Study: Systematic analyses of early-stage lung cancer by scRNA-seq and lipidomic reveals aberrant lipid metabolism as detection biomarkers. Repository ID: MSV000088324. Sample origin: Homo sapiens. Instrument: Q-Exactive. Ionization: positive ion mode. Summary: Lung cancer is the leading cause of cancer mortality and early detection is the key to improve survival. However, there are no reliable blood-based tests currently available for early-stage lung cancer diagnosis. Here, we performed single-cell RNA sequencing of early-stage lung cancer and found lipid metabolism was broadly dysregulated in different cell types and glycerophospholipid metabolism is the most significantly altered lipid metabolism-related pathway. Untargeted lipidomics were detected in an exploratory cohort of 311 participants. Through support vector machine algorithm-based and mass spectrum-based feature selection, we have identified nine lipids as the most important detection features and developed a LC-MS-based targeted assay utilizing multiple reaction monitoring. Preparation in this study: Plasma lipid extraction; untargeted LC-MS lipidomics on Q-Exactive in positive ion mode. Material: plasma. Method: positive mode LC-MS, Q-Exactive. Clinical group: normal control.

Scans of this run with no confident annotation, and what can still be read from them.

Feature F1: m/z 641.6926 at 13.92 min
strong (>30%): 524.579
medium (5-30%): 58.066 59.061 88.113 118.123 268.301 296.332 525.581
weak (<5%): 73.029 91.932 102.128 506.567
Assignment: By mass alone: 118.123 C6H16NO+, 88.113 C5H14N+, 59.061 C2H7N2+, 58.066 C3H8N+. No formula scored well. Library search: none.

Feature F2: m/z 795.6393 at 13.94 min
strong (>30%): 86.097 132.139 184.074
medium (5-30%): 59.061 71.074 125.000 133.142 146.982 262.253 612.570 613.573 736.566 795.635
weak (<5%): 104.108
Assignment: Ion formula probably C44H89N2NaO6P+.
Peaks: 795.635 = C44H89N2NaO6P+ (precursor); 736.566 = C41H80NNaO6P+; 132.139 = C7H18NO+; 104.108 = C5H14NO+; 86.097 = C5H12N+; 59.061 = C2H7N2+

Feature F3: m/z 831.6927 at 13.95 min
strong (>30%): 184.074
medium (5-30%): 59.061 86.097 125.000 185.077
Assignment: Ion formula probably C47H96N2O7P+. This ion alone may not settle the call.
Peaks: 86.097 = C5H12N+; 59.061 = C2H7N2+

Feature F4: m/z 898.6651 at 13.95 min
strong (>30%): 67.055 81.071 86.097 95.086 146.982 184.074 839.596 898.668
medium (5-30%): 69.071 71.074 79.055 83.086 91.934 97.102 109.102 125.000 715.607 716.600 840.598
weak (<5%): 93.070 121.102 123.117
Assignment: Neutral losses: C3H9N to 839.596. By mass alone: 109.102 C8H13+, 97.102 C7H13+, 95.086 C7H11+, 86.097 C5H12N+, 83.086 C6H11+, 81.071 C6H9+, 79.055 C6H7+, 69.071 C5H9+, 67.055 C5H7+. No formula scored well. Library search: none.

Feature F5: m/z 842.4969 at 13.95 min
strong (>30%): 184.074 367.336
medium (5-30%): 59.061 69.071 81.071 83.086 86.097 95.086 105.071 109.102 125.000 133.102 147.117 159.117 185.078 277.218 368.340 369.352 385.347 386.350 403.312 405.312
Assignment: By mass alone: 109.102 C8H13+, 105.071 C8H9+, 95.086 C7H11+, 86.097 C5H12N+, 83.086 C6H11+, 81.071 C6H9+, 69.071 C5H9+, 59.061 C2H7N2+. No formula scored well. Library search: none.

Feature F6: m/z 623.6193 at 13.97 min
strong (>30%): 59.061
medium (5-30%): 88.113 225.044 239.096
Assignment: Ion formula probably C40H80NO3+. The selected precursor is its M+1 isotope peak.

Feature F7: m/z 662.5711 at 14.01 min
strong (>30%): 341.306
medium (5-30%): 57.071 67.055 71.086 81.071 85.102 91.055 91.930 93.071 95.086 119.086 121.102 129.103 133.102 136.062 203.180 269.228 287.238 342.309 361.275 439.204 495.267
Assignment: Ion formula probably C41H76NO5+.
Peaks: 361.275 = C23H37O3+; 341.306 = C21H41O3+; 287.238 = C20H31O+; 269.228 = C20H29+; 203.180 = C15H23+; 133.102 = C10H13+; 121.102 = C9H13+; 119.086 = C9H11+; 95.086 = C7H11+; 93.071 = C7H9+; 91.055 = C7H7+; 85.102 = C6H13+; 81.071 = C6H9+; 71.086 = C5H11+; 67.055 = C5H7+; 57.071 = C4H9+

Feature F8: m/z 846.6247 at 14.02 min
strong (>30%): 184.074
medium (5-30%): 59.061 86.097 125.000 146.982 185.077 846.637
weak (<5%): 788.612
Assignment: Likely the lipid PS 40:1 (C46H88NO10P, [M+H]+). A better scan would help confirm this.
Peaks: 125.000 = C2H6O4P+; 86.097 = C5H12N+

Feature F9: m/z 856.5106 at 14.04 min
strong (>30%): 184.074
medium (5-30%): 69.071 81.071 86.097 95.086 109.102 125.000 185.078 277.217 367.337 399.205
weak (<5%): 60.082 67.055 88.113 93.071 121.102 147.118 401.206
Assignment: By mass alone: 109.102 C8H13+, 95.086 C7H11+, 86.097 C5H12N+, 81.071 C6H9+, 69.071 C5H9+. No formula scored well. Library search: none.

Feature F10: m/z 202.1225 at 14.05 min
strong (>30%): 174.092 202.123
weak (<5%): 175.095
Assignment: Tentatively 6-ethoxy-2,4-dimethylquinoline, CCOc1ccc2nc(C)cc(C)c2c1 (C13H15NO, [M+H]+).
Possible structures for C13H15NO [M+H]+ (probability): 6-ethoxy-2,4-dimethylquinoline, CCOc1ccc2nc(C)cc(C)c2c1 (0.66); other (0.34)
Peaks: 202.123 = C13H16NO+ (precursor); 174.092 = C11H12NO+

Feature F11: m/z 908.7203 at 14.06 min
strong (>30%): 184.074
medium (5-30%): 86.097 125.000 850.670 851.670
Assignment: Ion formula probably C53H99NO8P+.
Peaks: 850.670 = C50H93NO7P+; 125.000 = C2H6O4P+; 86.097 = C5H12N+

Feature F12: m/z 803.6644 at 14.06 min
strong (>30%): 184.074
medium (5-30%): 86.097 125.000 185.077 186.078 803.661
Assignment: Ion formula probably C45H92N2O7P+. A better scan would help confirm this.
Peaks: 803.661 = C45H92N2O7P+ (precursor); 86.097 = C5H12N+

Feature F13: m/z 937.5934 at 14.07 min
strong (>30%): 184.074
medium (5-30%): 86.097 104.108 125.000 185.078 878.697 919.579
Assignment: Ion formula probably C50H86N2O12P+.
Peaks: 919.579 = C50H84N2O11P+; 104.108 = C5H14NO+; 86.097 = C5H12N+

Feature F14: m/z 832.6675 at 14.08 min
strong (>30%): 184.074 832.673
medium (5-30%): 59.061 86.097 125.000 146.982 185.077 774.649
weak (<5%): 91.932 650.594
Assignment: By mass alone: 86.097 C5H12N+, 59.061 C2H7N2+. No formula scored well. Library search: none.

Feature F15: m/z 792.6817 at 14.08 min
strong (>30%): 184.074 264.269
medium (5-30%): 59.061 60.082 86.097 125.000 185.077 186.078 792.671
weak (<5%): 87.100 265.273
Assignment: By mass alone: 86.097 C5H12N+, 60.082 C3H10N+, 59.061 C2H7N2+. No formula scored well. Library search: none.

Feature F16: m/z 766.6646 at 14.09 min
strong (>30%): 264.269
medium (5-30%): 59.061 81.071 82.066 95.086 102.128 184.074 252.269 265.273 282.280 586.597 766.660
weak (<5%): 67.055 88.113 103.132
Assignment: Likely the lipid HexCer 40:1;O2 (C46H89NO8, [M+H-H2O]+).
Peaks: 766.660 = C46H88NO7+ (precursor); 586.597 = C40H76NO+; 282.280 = C18H36NO+; 264.269 = C18H34N+; 252.269 = C17H34N+; 102.128 = C6H16N+; 95.086 = C7H11+; 88.113 = C5H14N+; 82.066 = C5H8N+; 81.071 = C6H9+; 67.055 = C5H7+

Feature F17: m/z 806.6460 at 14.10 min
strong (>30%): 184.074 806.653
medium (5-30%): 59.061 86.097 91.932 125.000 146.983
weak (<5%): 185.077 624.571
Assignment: By mass alone: 86.097 C5H12N+, 59.061 C2H7N2+. No formula scored well. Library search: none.

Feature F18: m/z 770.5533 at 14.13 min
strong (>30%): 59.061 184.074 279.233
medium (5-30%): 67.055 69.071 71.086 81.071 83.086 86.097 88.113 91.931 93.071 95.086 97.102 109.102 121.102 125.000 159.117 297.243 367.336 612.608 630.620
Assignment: By mass alone: 121.102 C9H13+, 109.102 C8H13+, 97.102 C7H13+, 95.086 C7H11+, 93.071 C7H9+, 88.113 C5H14N+, 86.097 C5H12N+, 83.086 C6H11+, 81.071 C6H9+, 71.086 C5H11+, 69.071 C5H9+, 67.055 C5H7+, 59.061 C2H7N2+. No formula scored well. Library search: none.

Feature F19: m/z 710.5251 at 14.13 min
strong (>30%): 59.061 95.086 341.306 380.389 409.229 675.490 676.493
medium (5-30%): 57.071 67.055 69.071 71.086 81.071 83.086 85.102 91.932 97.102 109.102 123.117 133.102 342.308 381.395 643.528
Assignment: Neutral losses: H2O + NH3 to 675.490. By mass alone: 109.102 C8H13+, 97.102 C7H13+, 95.086 C7H11+, 85.102 C6H13+, 83.086 C6H11+, 81.071 C6H9+, 71.086 C5H11+, 69.071 C5H9+, 67.055 C5H7+, 59.061 C2H7N2+, 57.071 C4H9+. No formula scored well. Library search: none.

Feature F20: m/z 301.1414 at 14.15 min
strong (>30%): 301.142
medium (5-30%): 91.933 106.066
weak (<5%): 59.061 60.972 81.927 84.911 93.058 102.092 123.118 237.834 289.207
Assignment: By mass alone: 123.118 C9H15+, 106.066 C7H8N+, 59.061 C2H7N2+. No formula scored well. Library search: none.

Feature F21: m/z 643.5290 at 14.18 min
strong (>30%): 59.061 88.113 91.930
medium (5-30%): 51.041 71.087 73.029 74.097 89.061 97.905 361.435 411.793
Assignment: Ion formula probably C39H72NaO5+. This ion alone may not settle the call.

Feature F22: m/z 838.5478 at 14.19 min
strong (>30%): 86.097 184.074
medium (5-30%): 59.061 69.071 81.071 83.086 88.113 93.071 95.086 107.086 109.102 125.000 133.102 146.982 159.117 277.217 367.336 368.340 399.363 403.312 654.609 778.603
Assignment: By mass alone: 95.086 C7H11+, 93.071 C7H9+, 88.113 C5H14N+, 86.097 C5H12N+, 83.086 C6H11+, 81.071 C6H9+, 69.071 C5H9+, 59.061 C2H7N2+. No formula scored well. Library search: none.
